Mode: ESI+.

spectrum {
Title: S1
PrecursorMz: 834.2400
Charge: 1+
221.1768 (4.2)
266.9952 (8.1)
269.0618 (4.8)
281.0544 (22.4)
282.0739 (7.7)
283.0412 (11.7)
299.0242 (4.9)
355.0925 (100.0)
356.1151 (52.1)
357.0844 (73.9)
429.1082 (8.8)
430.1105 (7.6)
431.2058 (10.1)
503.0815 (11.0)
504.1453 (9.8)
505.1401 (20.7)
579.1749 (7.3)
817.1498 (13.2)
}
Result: Reads as siloxane background ion. This scan alone may not settle the call. RT 1413 s.

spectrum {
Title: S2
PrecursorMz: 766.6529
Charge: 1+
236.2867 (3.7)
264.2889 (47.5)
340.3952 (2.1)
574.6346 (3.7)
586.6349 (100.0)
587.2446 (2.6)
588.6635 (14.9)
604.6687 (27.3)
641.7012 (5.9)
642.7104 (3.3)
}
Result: The ion is C46H88NO7+. This scan alone may not settle the call. RT 1419 s.

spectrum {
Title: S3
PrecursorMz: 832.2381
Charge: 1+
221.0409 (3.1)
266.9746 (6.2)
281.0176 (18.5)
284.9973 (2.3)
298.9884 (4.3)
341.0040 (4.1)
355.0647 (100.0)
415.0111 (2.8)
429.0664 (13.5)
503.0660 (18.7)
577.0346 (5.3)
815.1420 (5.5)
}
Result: Reads as siloxane background ion. This scan alone may not settle the call. RT 1420 s.

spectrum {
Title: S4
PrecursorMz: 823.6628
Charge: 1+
146.9816 (14.6) <C2H5NaO4P+>
600.6068 (2.7)
618.6172 (2.8)
640.5993 (100.0)
641.6028 (34.7)
764.5922 (44.2) <C43H84NNaO6P+ (C3H9N lost)>
765.5947 (17.1)
823.6655 (3.5) <precursor>
}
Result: Ion C46H93N2NaO6P+, likely [M+Na]+ of C46H93N2O6P; structure open. Class: Sphingolipids. RT 1425 s.

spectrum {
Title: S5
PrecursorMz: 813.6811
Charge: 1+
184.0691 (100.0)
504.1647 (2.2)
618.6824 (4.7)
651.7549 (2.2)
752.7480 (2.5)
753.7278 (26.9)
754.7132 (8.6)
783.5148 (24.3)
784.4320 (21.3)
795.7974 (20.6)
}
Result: The ion is C47H94N2O6P+. RT 1426 s.

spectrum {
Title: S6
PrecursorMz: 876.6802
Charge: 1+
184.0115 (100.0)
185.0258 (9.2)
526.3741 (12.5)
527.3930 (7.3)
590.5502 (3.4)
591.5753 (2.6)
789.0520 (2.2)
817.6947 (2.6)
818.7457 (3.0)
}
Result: Tentative composition C52H95NO7P+. This scan alone may not settle the call. RT 1429 s.

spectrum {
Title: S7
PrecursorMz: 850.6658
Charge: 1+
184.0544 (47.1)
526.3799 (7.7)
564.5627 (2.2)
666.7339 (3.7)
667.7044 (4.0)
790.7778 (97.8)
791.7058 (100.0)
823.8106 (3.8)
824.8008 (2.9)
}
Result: Tentative composition C50H93NO7P+. This scan alone may not settle the call. RT 1433 s.

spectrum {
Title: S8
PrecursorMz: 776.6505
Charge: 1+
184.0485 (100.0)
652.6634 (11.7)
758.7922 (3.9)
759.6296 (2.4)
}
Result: Tentative composition C44H91NO7P+. This scan alone may not settle the call. RT 1433 s.

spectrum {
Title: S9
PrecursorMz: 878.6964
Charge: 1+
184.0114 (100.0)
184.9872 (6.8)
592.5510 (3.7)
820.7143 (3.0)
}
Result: Tentative composition C52H97NO7P+. This scan alone may not settle the call. RT 1436 s.

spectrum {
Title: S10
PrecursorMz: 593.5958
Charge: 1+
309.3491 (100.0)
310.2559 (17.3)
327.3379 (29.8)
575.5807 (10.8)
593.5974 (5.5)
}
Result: Tentative composition C38H77N2O2+. This scan alone may not settle the call. RT 1438 s.

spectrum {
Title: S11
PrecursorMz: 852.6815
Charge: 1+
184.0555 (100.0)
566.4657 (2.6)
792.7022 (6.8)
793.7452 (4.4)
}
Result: Tentative composition C50H95NO7P+. This scan alone may not settle the call. Much of the strong signal is not assigned to this ion. RT 1440 s.

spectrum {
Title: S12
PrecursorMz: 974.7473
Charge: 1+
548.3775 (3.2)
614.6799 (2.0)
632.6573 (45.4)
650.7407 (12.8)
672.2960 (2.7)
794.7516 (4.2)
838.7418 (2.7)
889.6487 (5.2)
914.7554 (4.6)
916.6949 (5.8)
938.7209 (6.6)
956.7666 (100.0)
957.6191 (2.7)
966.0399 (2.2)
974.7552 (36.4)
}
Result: Tentative composition C54H104NO13+. This scan alone may not settle the call. Much of the strong signal is not assigned to this ion. RT 1443 s.

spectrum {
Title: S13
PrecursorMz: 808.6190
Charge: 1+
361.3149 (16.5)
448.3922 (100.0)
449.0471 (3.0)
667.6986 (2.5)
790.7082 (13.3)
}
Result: The ion is C47H87NO7P+. This scan alone may not settle the call. RT 1447 s.

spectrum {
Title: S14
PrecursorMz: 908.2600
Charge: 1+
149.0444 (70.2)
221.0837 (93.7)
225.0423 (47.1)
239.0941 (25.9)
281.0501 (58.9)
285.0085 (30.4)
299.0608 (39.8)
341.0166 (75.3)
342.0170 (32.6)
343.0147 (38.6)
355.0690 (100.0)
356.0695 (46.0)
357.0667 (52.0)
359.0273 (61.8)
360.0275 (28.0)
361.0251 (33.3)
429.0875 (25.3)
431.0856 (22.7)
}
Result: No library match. Formula: undetermined. Low-mass fragments fit 149.0444 C5H9O5+. RT 1448 s.

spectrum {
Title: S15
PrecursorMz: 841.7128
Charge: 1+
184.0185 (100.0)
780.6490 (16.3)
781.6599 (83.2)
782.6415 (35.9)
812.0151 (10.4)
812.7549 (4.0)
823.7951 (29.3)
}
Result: Tentative composition C49H98N2O6P+. This scan alone may not settle the call. RT 1453 s.

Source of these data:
Source: Homo sapiens
Instrument: LTQ Velos ETD
Method: LC-MS/MS lipidomics positive mode
Clinical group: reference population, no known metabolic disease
Material: blood plasma
Study: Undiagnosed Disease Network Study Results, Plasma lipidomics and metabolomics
